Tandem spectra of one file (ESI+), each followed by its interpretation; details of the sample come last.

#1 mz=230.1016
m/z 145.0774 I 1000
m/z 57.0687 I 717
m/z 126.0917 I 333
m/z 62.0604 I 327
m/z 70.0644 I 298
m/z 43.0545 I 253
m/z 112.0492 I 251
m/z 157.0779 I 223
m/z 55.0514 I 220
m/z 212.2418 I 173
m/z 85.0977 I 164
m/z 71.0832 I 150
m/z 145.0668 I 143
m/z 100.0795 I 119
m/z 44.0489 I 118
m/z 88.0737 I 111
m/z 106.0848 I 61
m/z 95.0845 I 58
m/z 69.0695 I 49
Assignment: By mass alone: 106.0848 C4H12NO2+, 88.0737 C4H10NO+, 71.0832 C5H11+, 70.0644 C4H8N+, 62.0604 C2H8NO+, 57.0687 C4H9+, 44.0489 C2H6N+, 43.0545 C3H7+. Often a marker: 70.0644 (proline immonium); isomers are possible. tR 1.3 min.

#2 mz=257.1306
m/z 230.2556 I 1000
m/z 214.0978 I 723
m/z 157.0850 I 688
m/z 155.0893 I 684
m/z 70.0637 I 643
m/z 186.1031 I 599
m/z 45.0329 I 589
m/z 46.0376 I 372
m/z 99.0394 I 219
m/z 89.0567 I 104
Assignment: By mass alone: 70.0637 C4H8N+, 45.0329 C2H5O+. Often a marker: 70.0637 (proline immonium); isomers are possible. tR 1.3 min.

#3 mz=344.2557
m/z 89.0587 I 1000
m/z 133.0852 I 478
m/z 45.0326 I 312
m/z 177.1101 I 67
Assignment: By mass alone: 89.0587 C4H9O2+, 45.0326 C2H5O+. Often a marker: 89.0587 (polyethylene glycol unit); isomers are possible. tR 1.3 min.

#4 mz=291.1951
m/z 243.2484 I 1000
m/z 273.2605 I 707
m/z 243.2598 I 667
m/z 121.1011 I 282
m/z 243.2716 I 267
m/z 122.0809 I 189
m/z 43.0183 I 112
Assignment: By mass alone: 121.1011 C9H13+, 43.0183 C2H3O+. tR 1.3 min.

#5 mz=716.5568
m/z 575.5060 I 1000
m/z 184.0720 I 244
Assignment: Tentative composition C40H79NO7P+. tR 1.3 min.

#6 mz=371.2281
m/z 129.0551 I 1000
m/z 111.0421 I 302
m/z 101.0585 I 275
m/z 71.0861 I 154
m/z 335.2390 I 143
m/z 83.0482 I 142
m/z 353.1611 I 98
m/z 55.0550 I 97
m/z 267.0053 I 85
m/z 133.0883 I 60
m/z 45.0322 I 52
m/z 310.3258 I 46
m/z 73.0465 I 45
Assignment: Tentative composition C16H35O9+. This ion alone may not settle the call. tR 1.3 min.
Peak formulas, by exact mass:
- 129.0551 C6H9O3+
- 111.0421 C6H7O2+
- 101.0585 C5H9O2+
- 83.0482 C5H7O+
- 71.0861 C5H11+
- 55.0550 C4H7+
- 45.0322 C2H5O+

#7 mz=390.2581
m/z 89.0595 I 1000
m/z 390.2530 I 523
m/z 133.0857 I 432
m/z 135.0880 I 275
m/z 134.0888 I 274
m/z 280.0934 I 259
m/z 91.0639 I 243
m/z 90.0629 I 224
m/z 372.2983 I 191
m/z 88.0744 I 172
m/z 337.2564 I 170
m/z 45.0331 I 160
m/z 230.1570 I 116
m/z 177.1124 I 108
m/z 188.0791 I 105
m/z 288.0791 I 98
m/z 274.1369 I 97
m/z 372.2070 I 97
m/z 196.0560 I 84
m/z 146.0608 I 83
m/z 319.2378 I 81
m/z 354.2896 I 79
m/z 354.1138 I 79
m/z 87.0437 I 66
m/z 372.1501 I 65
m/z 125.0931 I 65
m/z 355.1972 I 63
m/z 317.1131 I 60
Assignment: Tentative composition C16H38NO9+. The selected precursor is its M+2 isotope peak. tR 1.4 min.

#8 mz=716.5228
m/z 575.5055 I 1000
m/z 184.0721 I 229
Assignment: Ranked ion formulas (unconfirmed): C39H74NO10+, score 0.16. Losses from the precursor: C2H8NO4P to 575.5055. tR 1.4 min.

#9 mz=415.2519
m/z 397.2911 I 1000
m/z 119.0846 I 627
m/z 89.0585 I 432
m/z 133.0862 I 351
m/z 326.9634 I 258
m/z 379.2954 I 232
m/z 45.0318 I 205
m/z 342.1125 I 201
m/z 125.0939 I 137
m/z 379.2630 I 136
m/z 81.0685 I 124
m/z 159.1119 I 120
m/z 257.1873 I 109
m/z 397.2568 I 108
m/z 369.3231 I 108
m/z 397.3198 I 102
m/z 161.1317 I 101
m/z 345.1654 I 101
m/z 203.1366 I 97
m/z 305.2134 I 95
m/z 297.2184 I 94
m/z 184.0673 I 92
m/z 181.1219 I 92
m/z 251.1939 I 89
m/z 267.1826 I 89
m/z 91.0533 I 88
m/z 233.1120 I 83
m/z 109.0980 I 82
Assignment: The ion is C18H39O10+. This ion alone may not settle the call. tR 1.4 min.

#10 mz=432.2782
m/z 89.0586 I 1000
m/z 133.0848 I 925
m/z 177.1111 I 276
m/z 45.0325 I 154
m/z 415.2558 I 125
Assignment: [M+NH4]+ of C18H38O10, probably Nonaethylene glycol, OCCOCCOCCOCCOCCOCCOCCOCCOCCO. Likely class: Organooxygen compounds. tR 1.4 min.
Peak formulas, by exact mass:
- 415.2558 C18H39O10+ (loss of NH3)
- 177.1111 C8H17O4+
- 133.0848 C6H13O3+
- 89.0586 C4H9O2+
- 45.0325 C2H5O+
Candidates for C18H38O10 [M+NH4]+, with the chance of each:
- Nonaethylene glycol, OCCOCCOCCOCCOCCOCCOCCOCCOCCO: 0.88
- none of these: 0.12

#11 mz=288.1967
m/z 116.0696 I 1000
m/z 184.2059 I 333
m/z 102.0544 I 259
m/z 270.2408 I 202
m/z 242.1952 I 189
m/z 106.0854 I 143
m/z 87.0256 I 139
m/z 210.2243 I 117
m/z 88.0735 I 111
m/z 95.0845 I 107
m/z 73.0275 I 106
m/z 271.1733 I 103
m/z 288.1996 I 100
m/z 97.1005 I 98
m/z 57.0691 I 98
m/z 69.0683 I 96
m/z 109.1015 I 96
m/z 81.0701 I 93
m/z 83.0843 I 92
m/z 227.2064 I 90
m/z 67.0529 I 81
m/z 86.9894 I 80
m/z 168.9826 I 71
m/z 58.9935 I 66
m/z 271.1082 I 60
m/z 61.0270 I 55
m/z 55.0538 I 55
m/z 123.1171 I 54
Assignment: Ion C15H30NO2S+, likely [M+H]+ of C15H29NO2S; structure open. tR 1.5 min.
Peak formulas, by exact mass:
- 288.1996 precursor
- 271.1733 C15H27O2S+ (loss of NH3)
- 184.2059 C12H26N+
- 123.1171 C9H15+
- 116.0696 C5H10NO2+
- 109.1015 C8H13+
- 106.0854 C4H12NO2+
- 102.0544 C4H8NO2+
- 97.1005 C7H13+
- 95.0845 C7H11+
- 88.0735 C4H10NO+
- 87.0256 C4H7S+
- 86.9894 C3H3OS+
- 83.0843 C6H11+
- 81.0701 C6H9+
- 73.0275 C3H5O2+
- 69.0683 C5H9+
- 67.0529 C5H7+
- 61.0270 C2H5O2+
- 58.9935 C2H3S+
- 57.0691 C4H9+
- 55.0538 C4H7+
Candidates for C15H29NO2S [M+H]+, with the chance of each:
- 2-undecyl-1,3-thiazolidine-4-carboxylic Acid, CCCCCCCCCCCC1NC(C(=O)O)CS1: 0.44
- CCCCCCCCCC=CCNC(CS)C(=O)O (in silico): 0.04
- none of these: 0.52

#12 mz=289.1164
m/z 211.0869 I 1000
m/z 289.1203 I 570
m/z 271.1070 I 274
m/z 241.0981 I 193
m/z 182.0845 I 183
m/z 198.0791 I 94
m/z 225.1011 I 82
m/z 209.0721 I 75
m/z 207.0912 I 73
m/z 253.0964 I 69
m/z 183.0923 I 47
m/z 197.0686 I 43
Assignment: Ranked ion formulas (unconfirmed): C15H17N2O4+, score 0.77; C13H22O5P+, score 0.17. The first would be C15H16N2O4 as [M+H]+. Under C15H17N2O4+: fragments: 271.1070 C15H15N2O3+, 253.0964 C15H13N2O2+, 241.0981 C14H13N2O2+, 225.1011 C14H13N2O+, 211.0869 C13H11N2O+, 209.0721 C13H9N2O+, 207.0912 C14H11N2+, 197.0686 C12H9N2O+, 183.0923 C12H11N2+. Losses from the precursor: H2O to 271.1070. tR 1.5 min.

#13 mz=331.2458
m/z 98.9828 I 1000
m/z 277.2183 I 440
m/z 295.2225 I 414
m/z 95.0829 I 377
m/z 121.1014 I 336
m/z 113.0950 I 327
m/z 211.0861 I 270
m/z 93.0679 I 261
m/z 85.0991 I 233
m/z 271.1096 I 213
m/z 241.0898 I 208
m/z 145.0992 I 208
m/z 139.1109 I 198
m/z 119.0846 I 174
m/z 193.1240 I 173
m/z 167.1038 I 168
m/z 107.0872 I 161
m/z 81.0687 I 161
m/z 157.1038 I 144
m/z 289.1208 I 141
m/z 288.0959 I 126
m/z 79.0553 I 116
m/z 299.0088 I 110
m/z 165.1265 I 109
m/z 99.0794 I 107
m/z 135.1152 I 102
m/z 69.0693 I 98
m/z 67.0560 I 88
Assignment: Losses from the precursor: 2 H2O to 295.2225. By mass alone: 121.1014 C9H13+, 85.0991 C6H13+, 79.0553 C6H7+, 69.0693 C5H9+. tR 1.5 min.

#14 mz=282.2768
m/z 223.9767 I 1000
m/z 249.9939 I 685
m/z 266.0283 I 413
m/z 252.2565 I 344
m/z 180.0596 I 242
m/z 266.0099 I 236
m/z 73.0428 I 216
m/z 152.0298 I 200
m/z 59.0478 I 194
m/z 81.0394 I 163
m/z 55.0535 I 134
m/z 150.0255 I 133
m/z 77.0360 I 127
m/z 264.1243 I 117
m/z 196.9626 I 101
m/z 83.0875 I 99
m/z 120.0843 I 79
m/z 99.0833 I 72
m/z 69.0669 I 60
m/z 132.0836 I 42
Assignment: Tentative composition C18H36NO+. This ion alone may not settle the call. Some main peaks are unassigned, so the spectrum may be mixed. tR 1.5 min.

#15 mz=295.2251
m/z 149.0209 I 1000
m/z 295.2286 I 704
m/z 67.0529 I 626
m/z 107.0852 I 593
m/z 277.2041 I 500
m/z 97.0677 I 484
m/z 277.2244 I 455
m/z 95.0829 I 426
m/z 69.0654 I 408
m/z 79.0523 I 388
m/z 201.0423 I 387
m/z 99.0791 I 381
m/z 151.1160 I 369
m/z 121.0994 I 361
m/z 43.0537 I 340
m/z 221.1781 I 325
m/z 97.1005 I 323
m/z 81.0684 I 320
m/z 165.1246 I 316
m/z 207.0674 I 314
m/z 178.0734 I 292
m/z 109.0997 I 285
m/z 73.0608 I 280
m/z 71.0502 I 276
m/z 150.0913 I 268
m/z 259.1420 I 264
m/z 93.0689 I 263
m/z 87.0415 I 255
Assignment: The ion is C18H31O3+. Some main peaks are unassigned, so the spectrum may be mixed. tR 1.5 min.

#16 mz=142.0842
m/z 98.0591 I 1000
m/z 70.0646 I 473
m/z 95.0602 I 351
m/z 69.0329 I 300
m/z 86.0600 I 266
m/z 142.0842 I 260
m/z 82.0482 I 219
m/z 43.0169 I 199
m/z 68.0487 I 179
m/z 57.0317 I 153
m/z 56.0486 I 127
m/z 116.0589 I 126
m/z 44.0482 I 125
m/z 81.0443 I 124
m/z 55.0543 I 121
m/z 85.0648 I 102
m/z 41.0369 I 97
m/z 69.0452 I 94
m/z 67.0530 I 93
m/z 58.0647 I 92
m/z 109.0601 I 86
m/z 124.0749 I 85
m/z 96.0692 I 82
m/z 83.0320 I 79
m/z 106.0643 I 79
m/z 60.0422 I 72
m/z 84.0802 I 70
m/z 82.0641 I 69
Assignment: Ion C7H12NO2+, likely [M+H]+ of C7H11NO2; structure open. tR 1.6 min.
Peak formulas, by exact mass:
- 142.0842 precursor
- 124.0749 C7H10NO+ (loss of H2O)
- 106.0643 C7H8N+ (loss of 2 H2O)
- 98.0591 C5H8NO+ (loss of C2H4O)
- 86.0600 C4H8NO+ (loss of C3H4O)
- 85.0648 C5H9O+ (loss of C2H3NO)
- 84.0802 C5H10N+ (loss of C2H2O2)
- 82.0641 C5H8N+ (loss of C2H4O2)
- 70.0646 C4H8N+ (loss of C3H4O2)
- 69.0329 C4H5O+ (loss of C3H7NO)
- 68.0487 C4H6N+ (loss of C3H6O2)
- 67.0530 C5H7+ (loss of C2H5NO2)
- 60.0422 C2H6NO+ (loss of C5H6O)
- 58.0647 C3H8N+ (loss of C4H4O2)
- 57.0317 C3H5O+ (loss of C4H7NO)
- 56.0486 C3H6N+ (loss of C4H6O2)
- 55.0543 C4H7+ (loss of C3H5NO2)
- 44.0482 C2H6N+ (loss of C5H6O2)
- 43.0169 C2H3O+ (loss of C5H9NO)
- 41.0369 C3H5+

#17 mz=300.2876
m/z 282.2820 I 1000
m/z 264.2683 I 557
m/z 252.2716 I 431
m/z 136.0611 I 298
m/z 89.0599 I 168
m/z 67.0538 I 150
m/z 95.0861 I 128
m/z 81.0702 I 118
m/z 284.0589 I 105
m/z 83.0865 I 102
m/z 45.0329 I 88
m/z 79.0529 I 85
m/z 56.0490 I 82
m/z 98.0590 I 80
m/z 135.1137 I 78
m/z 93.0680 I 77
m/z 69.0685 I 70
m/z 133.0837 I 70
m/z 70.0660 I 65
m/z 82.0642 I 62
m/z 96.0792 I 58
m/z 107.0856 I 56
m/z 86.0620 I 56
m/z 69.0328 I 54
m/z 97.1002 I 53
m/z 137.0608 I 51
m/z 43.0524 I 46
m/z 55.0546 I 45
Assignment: The ion is C18H38NO2+. Some main peaks are unassigned, so the spectrum may be mixed. tR 1.6 min.

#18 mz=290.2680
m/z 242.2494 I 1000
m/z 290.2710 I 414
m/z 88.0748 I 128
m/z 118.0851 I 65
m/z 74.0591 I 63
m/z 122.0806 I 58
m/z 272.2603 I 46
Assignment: The ion is C16H36NO3+. tR 1.6 min.

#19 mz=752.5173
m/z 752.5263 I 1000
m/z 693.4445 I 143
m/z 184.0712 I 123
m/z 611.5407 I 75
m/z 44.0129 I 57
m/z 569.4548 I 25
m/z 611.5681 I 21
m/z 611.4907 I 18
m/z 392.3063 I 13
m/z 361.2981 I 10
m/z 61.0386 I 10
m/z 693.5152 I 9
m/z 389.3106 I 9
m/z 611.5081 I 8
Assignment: Tentative composition C42H75NO8P+. tR 1.7 min.
Peak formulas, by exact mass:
- 752.5263 precursor
- 693.5152 C41H74O6P+ (loss of CHNO2)
- 693.4445 C39H66O8P+ (loss of C3H9N)
- 611.5407 C41H71O3+
- 184.0712 C5H15NO4P+
- 44.0129 CH2NO+

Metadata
Preparation in this study: UPLC-QTOF-MS of vinegar, positive mode.
Study design: Metabolites in vinegar were profiled by UPLC-QTOF-MS.
Sample metadata: method: positive mode UPLC-QTOF; run type: pooled QC
Data set: Analysis of metabolites in vinegar using UPLC-Qtof-MS
